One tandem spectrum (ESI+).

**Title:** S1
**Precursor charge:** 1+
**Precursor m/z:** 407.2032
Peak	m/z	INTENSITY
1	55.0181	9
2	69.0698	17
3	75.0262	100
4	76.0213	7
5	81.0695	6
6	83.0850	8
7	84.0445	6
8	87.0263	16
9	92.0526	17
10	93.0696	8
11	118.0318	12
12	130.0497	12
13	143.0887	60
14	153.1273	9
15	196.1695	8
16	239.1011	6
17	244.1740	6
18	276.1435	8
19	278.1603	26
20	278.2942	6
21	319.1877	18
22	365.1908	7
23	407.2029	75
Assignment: Losses from the precursor: C5H7NO3 to 278.1603. Fragments with one fitting formula: 153.1273 C10H17O+, 130.0497 C5H8NO3+, 93.0696 C7H9+, 84.0445 C4H6NO+, 83.0850 C6H11+, 81.0695 C6H9+, 69.0698 C5H9+, 55.0181 C3H3O+. It comes off at 367 s.

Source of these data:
Organism or sample type: Mus musculus
Instrument: Q Exactive
Dataset: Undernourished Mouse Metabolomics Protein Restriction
